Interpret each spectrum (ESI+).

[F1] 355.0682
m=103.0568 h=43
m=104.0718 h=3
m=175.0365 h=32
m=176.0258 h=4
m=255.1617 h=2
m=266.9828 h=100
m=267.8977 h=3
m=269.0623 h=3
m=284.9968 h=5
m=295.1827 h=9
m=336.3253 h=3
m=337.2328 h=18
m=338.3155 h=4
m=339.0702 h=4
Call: Likely siloxane background ion. This scan alone may not settle the call. (p = 0.93). Observed at 22.4 min.

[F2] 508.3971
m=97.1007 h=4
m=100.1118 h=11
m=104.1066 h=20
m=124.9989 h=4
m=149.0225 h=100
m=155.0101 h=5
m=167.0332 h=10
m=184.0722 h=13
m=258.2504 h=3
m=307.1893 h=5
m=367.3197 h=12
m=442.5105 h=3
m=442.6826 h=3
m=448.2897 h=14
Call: Best ion formula, uncertain: C30H54NO5+. This scan alone may not settle the call. (p = 0.69). Observed at 22.8 min.
Peak formulas, by exact mass: 97.1007 C7H13+ | 100.1118 C6H14N+ | 104.1066 C5H14NO+ | 149.0225 C8H5O3+ | 167.0332 C8H7O4+ | 184.0722 C9H12O4+• | 307.1893 C18H27O4+ | 367.3197 C23H43O3+ loss of C7H11NO2

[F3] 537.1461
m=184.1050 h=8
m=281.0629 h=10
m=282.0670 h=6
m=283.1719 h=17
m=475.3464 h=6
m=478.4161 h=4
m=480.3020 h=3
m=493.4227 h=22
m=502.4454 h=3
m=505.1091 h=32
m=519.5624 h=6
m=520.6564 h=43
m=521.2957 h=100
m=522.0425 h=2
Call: Likely siloxane background ion. This scan alone may not settle the call. (p = 0.93). Observed at 22.3 min.

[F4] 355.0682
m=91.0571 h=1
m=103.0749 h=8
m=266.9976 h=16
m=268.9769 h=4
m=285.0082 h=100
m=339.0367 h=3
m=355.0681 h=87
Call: Likely siloxane background ion. (p = 0.95). Observed at 22.4 min.

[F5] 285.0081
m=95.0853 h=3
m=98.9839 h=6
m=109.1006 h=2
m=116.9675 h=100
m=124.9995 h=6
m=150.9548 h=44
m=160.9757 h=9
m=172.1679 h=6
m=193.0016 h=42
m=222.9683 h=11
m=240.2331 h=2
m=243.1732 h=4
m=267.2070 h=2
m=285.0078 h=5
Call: Likely inorganic or metal-containing ion. (p = 0.80). Observed at 22.5 min.

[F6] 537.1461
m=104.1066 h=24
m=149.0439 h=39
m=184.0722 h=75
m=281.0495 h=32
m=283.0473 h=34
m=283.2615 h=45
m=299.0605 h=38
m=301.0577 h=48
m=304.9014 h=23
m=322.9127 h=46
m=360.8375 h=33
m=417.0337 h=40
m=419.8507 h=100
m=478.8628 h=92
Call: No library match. No confident formula. Fragments with one fitting formula: 149.0439 C5H9O5+, 104.1066 C5H14NO+. Commonly read as 104.1066 (choline), though other structures fit. Observed at 22.3 min.

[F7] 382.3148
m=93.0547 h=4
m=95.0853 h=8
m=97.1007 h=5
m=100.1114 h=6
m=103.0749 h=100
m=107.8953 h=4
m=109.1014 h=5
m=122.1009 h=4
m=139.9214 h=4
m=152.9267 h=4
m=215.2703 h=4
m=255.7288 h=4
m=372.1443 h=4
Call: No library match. No confident formula. Fragments with one fitting formula: 103.0749 C5H11O2+, 100.1114 C6H14N+, 97.1007 C7H13+, 95.0853 C7H11+. Observed at 24.3 min.

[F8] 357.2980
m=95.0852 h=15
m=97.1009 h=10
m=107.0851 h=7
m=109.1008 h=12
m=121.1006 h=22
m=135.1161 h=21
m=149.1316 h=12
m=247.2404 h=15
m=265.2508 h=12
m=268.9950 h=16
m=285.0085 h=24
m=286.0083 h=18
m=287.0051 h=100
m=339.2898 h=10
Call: Composition C21H41O4+; not identified further. Some main peaks are unassigned, so the spectrum may be mixed. Observed at 22.1 min.

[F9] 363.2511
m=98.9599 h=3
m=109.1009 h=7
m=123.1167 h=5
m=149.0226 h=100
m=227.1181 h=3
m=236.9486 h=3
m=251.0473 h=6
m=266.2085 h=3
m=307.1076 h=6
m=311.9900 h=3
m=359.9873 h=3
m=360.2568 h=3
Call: Ion C22H35O4+, likely [M+H]+ of C22H34O4; structure open. This scan alone may not settle the call. (p = 0.91). Observed at 22.8 min.
Peak formulas, by exact mass: 109.1009 C8H13+ | 123.1167 C9H15+ | 149.0226 C8H5O3+

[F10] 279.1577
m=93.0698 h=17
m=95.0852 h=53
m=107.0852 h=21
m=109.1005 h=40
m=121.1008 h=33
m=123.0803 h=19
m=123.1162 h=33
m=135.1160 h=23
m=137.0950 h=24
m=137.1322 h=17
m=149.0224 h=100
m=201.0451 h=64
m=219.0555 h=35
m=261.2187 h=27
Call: Ion C16H23O4+, likely [M+H]+ of C16H22O4; structure open. (p = 0.95). Observed at 23.4 min.
Peak formulas, by exact mass: 93.0698 C7H9+ loss of C9H14O4 | 95.0852 C7H11+ loss of C9H12O4 | 107.0852 C8H11+ loss of C8H12O4 | 109.1005 C8H13+ loss of C8H10O4 | 121.1008 C9H13+ loss of C7H10O4 | 123.0803 C8H11O+ loss of C8H12O3 | 123.1162 C9H15+ loss of C7H8O4 | 135.1160 C10H15+ loss of C6H8O4 | 137.0950 C9H13O+ loss of C7H10O3 | 137.1322 C10H17+ loss of C6H6O4 | 149.0224 C8H5O3+ loss of C8H18O
Possible structures for C16H22O4 [M+H]+ (probability): Dibutyl phthalate, CCCCOC(=O)c1ccccc1C(=O)OCCCC: 0.30 | Diisobutyl phthalate, CC(C)COC(=O)c1ccccc1C(=O)OCC(C)C: 0.07 | other: 0.63

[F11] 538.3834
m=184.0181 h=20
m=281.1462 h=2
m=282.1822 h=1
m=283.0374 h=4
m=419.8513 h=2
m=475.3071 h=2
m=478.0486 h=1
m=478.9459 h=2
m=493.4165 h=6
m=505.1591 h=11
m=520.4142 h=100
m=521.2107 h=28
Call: Composition C27H57NO7P+; not identified further. This scan alone may not settle the call. Some main peaks are unassigned, so the spectrum may be mixed. Observed at 23.7 min.

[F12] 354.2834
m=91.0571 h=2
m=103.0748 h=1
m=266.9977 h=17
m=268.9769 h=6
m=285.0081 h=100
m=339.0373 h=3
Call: Likely siloxane background ion. (p = 0.95). Observed at 22.6 min.

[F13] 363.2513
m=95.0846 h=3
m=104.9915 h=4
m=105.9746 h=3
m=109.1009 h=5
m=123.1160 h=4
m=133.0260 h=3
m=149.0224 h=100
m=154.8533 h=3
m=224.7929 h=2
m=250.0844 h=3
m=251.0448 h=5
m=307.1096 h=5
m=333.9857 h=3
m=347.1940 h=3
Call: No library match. Ranked ion formulas (unconfirmed): C22H35O4+, score 0.64. If right, neutral C22H34O4, [M+H]+. Assuming C22H35O4+: fragment formulas: 149.0224 C8H5O3+, 123.1160 C9H15+, 109.1009 C8H13+. Observed at 24.0 min.

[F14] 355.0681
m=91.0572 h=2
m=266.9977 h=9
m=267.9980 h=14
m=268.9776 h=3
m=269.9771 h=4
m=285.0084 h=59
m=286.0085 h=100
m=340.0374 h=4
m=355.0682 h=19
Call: Likely siloxane background ion. This scan alone may not settle the call. (p = 0.93). Observed at 22.3 min.

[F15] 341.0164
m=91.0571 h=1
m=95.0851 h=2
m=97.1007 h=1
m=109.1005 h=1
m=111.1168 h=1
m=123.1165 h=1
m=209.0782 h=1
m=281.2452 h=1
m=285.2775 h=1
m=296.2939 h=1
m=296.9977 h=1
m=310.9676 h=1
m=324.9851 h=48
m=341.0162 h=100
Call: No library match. Ranked ion formulas (unconfirmed): C10H15O9P2+, score 0.49. Observed at 23.9 min.

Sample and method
Sample origin: Mus musculus
Acquired on: LTQ Orbitrap Velos Pro
Preparation in this study: Lung homogenized in ammonium bicarbonate; MPLEx chloroform/methanol extraction, lipid (organic) phase analysed by LC-MS/MS on LTQ Orbitrap Velos Pro, positive mode.
Time: 7 days
Method: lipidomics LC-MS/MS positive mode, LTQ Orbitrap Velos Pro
Treatment: mock inoculation (PBS)
Material: lung
Study: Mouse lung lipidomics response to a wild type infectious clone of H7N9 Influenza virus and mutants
Tags: omics, lipidomics, H7N9
Repository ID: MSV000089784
